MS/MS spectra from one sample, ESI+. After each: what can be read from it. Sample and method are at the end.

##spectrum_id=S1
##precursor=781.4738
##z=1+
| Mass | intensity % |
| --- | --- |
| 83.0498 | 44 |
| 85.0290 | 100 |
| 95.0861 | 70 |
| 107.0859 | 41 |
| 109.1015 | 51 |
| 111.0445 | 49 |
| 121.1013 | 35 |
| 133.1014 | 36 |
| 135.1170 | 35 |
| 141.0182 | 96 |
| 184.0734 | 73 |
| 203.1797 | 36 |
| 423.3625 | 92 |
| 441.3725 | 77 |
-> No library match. No confident formula. Fragments with one fitting formula: 135.1170 C10H15+, 133.1014 C10H13+, 121.1013 C9H13+, 111.0445 C6H7O2+, 109.1015 C8H13+, 107.0859 C8H11+, 95.0861 C7H11+, 85.0290 C4H5O2+, 83.0498 C5H7O+. RT = 12.3 min

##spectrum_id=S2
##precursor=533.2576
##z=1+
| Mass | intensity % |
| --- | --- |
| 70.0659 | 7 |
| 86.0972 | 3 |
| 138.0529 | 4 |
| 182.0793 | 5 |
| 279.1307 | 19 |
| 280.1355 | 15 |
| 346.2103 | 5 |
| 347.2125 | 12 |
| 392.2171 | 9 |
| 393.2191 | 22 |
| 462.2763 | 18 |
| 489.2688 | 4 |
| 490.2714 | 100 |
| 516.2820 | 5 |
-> Tentative composition C24H38N4NaO8+. This ion alone may not settle the call. Some main peaks are unassigned, so the spectrum may be mixed. RT = 12.3 min

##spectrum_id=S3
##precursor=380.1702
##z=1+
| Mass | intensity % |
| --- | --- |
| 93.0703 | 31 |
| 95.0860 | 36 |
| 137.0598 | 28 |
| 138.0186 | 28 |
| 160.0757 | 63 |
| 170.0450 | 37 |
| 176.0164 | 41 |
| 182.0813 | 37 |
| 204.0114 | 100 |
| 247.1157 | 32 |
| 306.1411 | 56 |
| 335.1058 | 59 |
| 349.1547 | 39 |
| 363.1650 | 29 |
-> Tentative composition C19H26NO7+. RT = 12.3 min

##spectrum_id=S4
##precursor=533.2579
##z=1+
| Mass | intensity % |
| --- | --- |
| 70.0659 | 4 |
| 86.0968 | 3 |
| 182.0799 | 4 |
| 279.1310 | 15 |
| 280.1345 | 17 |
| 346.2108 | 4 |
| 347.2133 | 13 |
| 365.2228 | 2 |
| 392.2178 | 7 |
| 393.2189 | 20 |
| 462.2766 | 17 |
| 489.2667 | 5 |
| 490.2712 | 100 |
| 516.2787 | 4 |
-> Tentative composition C24H38N4NaO8+. This ion alone may not settle the call. Some main peaks are unassigned, so the spectrum may be mixed. RT = 12.3 min

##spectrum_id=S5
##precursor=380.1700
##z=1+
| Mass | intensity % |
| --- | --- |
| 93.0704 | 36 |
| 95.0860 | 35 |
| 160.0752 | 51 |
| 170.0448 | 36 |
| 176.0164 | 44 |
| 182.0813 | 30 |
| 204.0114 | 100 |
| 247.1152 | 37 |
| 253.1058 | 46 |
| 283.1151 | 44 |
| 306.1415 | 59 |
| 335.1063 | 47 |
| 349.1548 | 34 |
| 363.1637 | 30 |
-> Tentative composition C19H26NO7+. RT = 12.4 min

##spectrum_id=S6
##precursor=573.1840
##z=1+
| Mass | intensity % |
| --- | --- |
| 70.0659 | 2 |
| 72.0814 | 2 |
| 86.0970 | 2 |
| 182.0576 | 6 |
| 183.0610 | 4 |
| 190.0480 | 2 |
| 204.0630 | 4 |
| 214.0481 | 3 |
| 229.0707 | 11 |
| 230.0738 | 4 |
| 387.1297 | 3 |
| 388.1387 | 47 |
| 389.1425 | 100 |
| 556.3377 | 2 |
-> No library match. Formula candidates: C29H30N2NaO9+ (88% of fragment height). RT = 12.4 min

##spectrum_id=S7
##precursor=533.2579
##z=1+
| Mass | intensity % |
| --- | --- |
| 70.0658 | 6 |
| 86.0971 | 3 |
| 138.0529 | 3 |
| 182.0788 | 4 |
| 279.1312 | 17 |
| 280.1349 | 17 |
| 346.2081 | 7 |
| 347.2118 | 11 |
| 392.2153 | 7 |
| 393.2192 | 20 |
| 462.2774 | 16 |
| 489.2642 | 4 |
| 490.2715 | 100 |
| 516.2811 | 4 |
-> Composition C24H38N4NaO8+; not identified further. This ion alone may not settle the call. Some main peaks are unassigned, so the spectrum may be mixed. RT = 12.4 min

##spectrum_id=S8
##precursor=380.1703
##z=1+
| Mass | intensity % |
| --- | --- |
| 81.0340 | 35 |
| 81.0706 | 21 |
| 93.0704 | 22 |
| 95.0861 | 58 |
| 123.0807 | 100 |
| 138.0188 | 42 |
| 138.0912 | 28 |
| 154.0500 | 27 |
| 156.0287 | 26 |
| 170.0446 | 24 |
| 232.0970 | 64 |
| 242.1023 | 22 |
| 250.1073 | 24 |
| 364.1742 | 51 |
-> C19H26NO7+; most likely C19H25NO7 as [M+H]+. No structure assigned. RT = 12.5 min.
Peak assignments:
- m/z 81.0340 C5H5O+
- m/z 81.0706 C6H9+
- m/z 93.0704 C7H9+
- m/z 95.0861 C7H11+
- m/z 123.0807 C8H11O+
- m/z 138.0188 C6H4NO3+
- m/z 138.0912 C8H12NO+
- m/z 154.0500 C7H8NO3+
- m/z 156.0287 C6H6NO4+
- m/z 170.0446 C7H8NO4+
- m/z 232.0970 C13H14NO3+
- m/z 242.1023 C11H16NO5+
- m/z 250.1073 C13H16NO4+

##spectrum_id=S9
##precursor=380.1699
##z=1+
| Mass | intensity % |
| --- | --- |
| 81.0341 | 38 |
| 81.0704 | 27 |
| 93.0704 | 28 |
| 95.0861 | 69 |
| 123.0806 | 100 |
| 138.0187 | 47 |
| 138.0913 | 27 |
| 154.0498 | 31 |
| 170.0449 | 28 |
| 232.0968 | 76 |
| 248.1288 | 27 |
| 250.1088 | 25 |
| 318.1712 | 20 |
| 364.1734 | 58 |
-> C19H26NO7+; most likely C19H25NO7 as [M+H]+. No structure assigned. RT = 12.5 min.
Peak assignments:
- m/z 81.0341 C5H5O+
- m/z 81.0704 C6H9+
- m/z 93.0704 C7H9+
- m/z 95.0861 C7H11+
- m/z 123.0806 C8H11O+
- m/z 138.0187 C6H4NO3+
- m/z 138.0913 C8H12NO+
- m/z 154.0498 C7H8NO3+
- m/z 170.0449 C7H8NO4+
- m/z 232.0968 C13H14NO3+
- m/z 248.1288 C14H18NO3+
- m/z 250.1088 C13H16NO4+
- m/z 318.1712 C18H24NO4+ (loss of CH2O3)

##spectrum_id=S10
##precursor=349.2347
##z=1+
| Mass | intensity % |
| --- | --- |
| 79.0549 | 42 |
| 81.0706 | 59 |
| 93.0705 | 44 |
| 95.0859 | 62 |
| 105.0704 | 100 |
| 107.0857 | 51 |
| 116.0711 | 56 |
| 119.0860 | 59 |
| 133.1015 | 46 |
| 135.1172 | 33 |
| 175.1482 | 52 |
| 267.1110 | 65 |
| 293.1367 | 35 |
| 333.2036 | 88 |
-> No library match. No confident formula. Fragments with one fitting formula: 135.1172 C10H15+, 133.1015 C10H13+, 119.0860 C9H11+, 116.0711 C5H10NO2+, 107.0857 C8H11+, 105.0704 C8H9+, 95.0859 C7H11+, 93.0705 C7H9+, 81.0706 C6H9+, 79.0549 C6H7+. RT = 12.5 min

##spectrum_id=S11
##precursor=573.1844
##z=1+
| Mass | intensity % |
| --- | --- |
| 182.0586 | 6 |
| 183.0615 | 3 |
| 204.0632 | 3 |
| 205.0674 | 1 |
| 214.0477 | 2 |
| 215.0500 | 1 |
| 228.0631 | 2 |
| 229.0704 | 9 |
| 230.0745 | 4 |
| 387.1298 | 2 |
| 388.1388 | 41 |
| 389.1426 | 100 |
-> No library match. Formula candidates: C29H30N2NaO9+ (97% of fragment height). RT = 12.6 min

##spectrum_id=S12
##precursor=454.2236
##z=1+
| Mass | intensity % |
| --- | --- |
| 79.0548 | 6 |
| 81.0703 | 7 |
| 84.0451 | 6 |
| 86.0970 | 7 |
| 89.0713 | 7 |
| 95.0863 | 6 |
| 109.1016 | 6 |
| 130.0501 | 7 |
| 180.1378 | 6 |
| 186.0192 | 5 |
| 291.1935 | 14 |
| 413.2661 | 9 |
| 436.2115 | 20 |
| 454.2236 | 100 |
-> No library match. No confident formula. Fragments with one fitting formula: 130.0501 C5H8NO3+, 109.1016 C8H13+, 95.0863 C7H11+, 89.0713 C3H9N2O+, 86.0970 C5H12N+, 84.0451 C4H6NO+, 81.0703 C6H9+, 79.0548 C6H7+. Often a marker: 86.0970 (leucine or isoleucine immonium), 84.0451 (glutamate or glutamine fragment); isomers are possible. RT = 12.6 min

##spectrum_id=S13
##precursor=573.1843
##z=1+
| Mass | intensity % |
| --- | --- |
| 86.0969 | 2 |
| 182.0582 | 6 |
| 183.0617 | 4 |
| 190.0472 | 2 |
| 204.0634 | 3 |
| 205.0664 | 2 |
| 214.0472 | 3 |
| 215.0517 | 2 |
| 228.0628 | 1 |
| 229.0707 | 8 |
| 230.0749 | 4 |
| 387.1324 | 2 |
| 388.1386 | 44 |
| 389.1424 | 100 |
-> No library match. Formula candidates: C29H30N2NaO9+ (96% of fragment height). RT = 12.6 min

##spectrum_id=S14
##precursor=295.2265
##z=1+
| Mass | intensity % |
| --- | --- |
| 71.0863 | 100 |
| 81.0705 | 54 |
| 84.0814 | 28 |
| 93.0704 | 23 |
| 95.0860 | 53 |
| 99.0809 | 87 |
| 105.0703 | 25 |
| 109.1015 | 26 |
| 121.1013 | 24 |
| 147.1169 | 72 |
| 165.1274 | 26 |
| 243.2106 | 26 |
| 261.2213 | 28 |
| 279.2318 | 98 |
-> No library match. No confident formula. Fragments with one fitting formula: 165.1274 C11H17O+, 147.1169 C11H15+, 121.1013 C9H13+, 109.1015 C8H13+, 105.0703 C8H9+, 99.0809 C6H11O+, 95.0860 C7H11+, 93.0704 C7H9+, 84.0814 C5H10N+, 81.0705 C6H9+, 71.0863 C5H11+. Often a marker: 84.0814 (lysine or pipecolate immonium); isomers are possible. RT = 12.7 min

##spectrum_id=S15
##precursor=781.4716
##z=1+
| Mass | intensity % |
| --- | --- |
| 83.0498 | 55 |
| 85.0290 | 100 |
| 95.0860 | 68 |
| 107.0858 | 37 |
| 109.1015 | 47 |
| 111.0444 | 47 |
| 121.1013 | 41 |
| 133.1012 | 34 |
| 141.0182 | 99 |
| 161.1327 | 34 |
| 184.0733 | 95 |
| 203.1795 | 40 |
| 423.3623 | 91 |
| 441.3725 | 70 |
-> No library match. No confident formula. Fragments with one fitting formula: 161.1327 C12H17+, 133.1012 C10H13+, 121.1013 C9H13+, 111.0444 C6H7O2+, 109.1015 C8H13+, 107.0858 C8H11+, 95.0860 C7H11+, 85.0290 C4H5O2+, 83.0498 C5H7O+. RT = 12.7 min

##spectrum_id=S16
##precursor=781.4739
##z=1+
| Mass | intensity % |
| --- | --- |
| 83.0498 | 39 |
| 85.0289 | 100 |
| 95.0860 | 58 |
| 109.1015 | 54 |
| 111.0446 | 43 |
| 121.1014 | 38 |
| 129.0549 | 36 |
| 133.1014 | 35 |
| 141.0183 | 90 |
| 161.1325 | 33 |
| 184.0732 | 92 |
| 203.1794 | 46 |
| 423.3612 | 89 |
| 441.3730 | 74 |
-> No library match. No confident formula. Fragments with one fitting formula: 161.1325 C12H17+, 141.0183 C6H5O4+, 133.1014 C10H13+, 129.0549 C6H9O3+, 121.1014 C9H13+, 111.0446 C6H7O2+, 109.1015 C8H13+, 95.0860 C7H11+, 85.0289 C4H5O2+, 83.0498 C5H7O+. RT = 12.7 min

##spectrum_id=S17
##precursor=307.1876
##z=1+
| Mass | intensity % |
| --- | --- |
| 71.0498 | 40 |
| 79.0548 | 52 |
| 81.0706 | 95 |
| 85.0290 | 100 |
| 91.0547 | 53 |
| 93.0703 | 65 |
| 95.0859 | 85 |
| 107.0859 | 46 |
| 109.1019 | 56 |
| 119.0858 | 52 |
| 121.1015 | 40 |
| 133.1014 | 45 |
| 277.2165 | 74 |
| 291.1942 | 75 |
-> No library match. No confident formula. Fragments with one fitting formula: 121.1015 C9H13+, 109.1019 C8H13+, 107.0859 C8H11+, 95.0859 C7H11+, 93.0703 C7H9+, 91.0547 C7H7+, 85.0290 C4H5O2+, 81.0706 C6H9+, 79.0548 C6H7+, 71.0498 C4H7O+. Often a marker: 91.0547 (benzyl or tropylium); isomers are possible. RT = 12.7 min

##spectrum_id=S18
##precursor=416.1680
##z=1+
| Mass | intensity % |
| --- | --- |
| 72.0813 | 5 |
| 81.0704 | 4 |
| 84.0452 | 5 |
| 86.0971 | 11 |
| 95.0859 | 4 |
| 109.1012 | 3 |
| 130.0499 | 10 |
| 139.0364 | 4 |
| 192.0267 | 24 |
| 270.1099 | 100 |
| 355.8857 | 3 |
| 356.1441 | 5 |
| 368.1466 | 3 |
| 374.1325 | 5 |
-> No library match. Formula candidates: C20H27NNaO7+ (70% of fragment height). Top candidate: [M+Na]+ of C20H27NO7. Under C20H27NNaO7+: main product ions: 270.1099 C14H17NNaO3+, 192.0267 C7H7NNaO4+, 139.0364 C5H8NaO3+, 130.0499 C5H8NO3+, 86.0971 C5H12N+, 84.0452 C4H6NO+, 81.0704 C6H9+, 72.0813 C4H10N+. Losses from the precursor: C6H10O4 to 270.1099. RT = 12.8 min

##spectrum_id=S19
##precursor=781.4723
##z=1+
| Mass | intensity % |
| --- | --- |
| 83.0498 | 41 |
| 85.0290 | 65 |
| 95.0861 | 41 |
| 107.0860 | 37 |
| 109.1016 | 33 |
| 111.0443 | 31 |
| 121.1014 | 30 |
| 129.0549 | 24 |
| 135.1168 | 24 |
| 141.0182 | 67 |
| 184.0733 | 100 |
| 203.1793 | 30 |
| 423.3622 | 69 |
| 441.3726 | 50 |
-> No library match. No confident formula. Fragments with one fitting formula: 135.1168 C10H15+, 129.0549 C6H9O3+, 121.1014 C9H13+, 111.0443 C6H7O2+, 109.1016 C8H13+, 107.0860 C8H11+, 95.0861 C7H11+, 85.0290 C4H5O2+, 83.0498 C5H7O+. RT = 12.8 min

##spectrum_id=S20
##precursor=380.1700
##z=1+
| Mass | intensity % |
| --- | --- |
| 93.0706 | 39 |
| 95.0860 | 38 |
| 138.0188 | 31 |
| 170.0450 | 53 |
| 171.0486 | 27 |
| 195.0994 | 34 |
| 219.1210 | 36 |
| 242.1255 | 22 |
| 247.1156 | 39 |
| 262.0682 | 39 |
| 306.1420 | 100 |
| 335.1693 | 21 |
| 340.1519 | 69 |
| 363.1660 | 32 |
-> Tentative composition C19H26NO7+. RT = 12.8 min

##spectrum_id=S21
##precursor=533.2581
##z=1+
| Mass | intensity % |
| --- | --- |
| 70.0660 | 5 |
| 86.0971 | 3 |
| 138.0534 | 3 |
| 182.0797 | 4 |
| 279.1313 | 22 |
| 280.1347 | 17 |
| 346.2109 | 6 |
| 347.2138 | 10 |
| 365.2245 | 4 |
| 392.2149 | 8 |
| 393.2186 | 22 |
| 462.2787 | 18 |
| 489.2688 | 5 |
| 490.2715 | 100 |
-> Tentative composition C24H38N4NaO8+. This ion alone may not settle the call. Some main peaks are unassigned, so the spectrum may be mixed. RT = 12.8 min

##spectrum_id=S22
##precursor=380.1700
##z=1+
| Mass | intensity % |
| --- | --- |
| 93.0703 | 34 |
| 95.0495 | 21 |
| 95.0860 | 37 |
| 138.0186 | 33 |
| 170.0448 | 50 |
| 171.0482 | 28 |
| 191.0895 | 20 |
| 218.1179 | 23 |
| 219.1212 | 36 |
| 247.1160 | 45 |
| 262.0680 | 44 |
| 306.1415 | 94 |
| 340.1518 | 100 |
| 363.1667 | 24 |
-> Tentative composition C19H26NO7+. RT = 12.8 min.
Peak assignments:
- m/z 93.0703 C7H9+
- m/z 95.0495 C6H7O+
- m/z 95.0860 C7H11+
- m/z 138.0186 C6H4NO3+
- m/z 170.0448 C7H8NO4+
- m/z 218.1179 C13H16NO2+
- m/z 340.1518 C17H24O7+•

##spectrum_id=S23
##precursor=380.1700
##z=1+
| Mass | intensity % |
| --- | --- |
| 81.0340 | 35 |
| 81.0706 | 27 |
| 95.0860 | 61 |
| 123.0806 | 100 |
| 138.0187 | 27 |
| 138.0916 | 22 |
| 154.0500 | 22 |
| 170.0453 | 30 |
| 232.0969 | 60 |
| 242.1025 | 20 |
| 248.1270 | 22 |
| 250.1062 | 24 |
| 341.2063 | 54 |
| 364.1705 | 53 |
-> C19H26NO7+; most likely C19H25NO7 as [M+H]+. No structure assigned. RT = 12.9 min.
Peak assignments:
- m/z 81.0340 C5H5O+
- m/z 81.0706 C6H9+
- m/z 95.0860 C7H11+
- m/z 123.0806 C8H11O+
- m/z 138.0187 C6H4NO3+
- m/z 138.0916 C8H12NO+
- m/z 154.0500 C7H8NO3+
- m/z 170.0453 C7H8NO4+
- m/z 232.0969 C13H14NO3+
- m/z 242.1025 C11H16NO5+

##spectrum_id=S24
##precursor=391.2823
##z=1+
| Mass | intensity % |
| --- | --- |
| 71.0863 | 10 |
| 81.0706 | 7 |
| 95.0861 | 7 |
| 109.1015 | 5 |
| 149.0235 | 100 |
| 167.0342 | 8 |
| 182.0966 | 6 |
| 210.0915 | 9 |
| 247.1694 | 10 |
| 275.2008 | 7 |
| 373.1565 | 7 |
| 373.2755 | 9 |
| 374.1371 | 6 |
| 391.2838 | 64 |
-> Tentative composition C22H40NaO4+. RT = 12.9 min

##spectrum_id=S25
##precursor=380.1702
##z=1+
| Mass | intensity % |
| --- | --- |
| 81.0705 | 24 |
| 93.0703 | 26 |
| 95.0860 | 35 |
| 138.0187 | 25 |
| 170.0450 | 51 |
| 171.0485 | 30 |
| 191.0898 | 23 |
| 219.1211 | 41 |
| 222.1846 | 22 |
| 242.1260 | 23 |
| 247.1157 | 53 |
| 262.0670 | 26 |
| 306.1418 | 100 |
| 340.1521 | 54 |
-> Tentative composition C19H26NO7+. RT = 12.9 min

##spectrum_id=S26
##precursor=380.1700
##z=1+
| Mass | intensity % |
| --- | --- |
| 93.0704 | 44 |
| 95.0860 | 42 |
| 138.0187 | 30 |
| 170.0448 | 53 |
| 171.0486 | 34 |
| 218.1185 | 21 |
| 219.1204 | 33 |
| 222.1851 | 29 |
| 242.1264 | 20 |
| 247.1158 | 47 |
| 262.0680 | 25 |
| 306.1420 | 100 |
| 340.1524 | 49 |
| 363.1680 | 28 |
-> Tentative composition C19H26NO7+. RT = 12.9 min.
Peak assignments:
- m/z 93.0704 C7H9+
- m/z 95.0860 C7H11+
- m/z 138.0187 C6H4NO3+
- m/z 170.0448 C7H8NO4+
- m/z 218.1185 C13H16NO2+
- m/z 340.1524 C17H24O7+•
- m/z 363.1680 C19H25NO6+•

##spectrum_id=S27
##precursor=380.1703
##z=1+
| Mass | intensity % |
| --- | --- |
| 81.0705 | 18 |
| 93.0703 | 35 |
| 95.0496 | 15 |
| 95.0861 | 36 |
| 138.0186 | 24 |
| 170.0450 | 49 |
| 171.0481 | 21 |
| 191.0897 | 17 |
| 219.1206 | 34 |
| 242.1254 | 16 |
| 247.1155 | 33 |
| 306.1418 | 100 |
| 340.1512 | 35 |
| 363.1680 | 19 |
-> Tentative composition C19H26NO7+. RT = 12.9 min.
Peak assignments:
- m/z 81.0705 C6H9+
- m/z 93.0703 C7H9+
- m/z 95.0496 C6H7O+
- m/z 95.0861 C7H11+
- m/z 138.0186 C6H4NO3+
- m/z 170.0450 C7H8NO4+
- m/z 340.1512 C17H24O7+•
- m/z 363.1680 C19H25NO6+•

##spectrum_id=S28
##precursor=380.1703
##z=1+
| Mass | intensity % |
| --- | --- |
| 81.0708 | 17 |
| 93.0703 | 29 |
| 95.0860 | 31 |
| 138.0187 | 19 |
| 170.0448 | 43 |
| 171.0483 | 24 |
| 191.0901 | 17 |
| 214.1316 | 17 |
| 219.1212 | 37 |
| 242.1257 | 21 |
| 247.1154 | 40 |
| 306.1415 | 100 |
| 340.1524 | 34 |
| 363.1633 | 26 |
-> Tentative composition C19H26NO7+. RT = 13.0 min

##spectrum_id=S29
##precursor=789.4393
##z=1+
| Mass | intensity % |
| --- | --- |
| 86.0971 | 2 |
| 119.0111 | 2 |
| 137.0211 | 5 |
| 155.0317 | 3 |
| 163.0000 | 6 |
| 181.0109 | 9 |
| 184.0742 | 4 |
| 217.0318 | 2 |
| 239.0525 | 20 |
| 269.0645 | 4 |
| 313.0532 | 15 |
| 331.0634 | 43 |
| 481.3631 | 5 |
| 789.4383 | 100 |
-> C41H66NaO13+; most likely C41H66O13 as [M+Na]+. No structure assigned. RT = 13.0 min.
Peak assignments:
- m/z 119.0111 C5H4NaO2+
- m/z 137.0211 C5H6NaO3+
- m/z 155.0317 C5H8NaO4+
- m/z 163.0000 C6H4NaO4+
- m/z 181.0109 C6H6NaO5+
- m/z 184.0742 C9H12O4+•
- m/z 217.0318 C6H10NaO7+
- m/z 239.0525 C9H12NaO6+
- m/z 269.0645 C10H14NaO7+
- m/z 313.0532 C11H14NaO9+
- m/z 331.0634 C11H16NaO10+
- m/z 789.4383 precursor

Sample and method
Species: Streptomyces pratensis
MS platform: Q Exactive
Study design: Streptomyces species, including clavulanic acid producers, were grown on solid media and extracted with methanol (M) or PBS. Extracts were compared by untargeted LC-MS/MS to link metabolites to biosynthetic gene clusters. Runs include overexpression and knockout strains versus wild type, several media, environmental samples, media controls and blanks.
Medium: SY
Extract: PBS
Genotype: wild type
Data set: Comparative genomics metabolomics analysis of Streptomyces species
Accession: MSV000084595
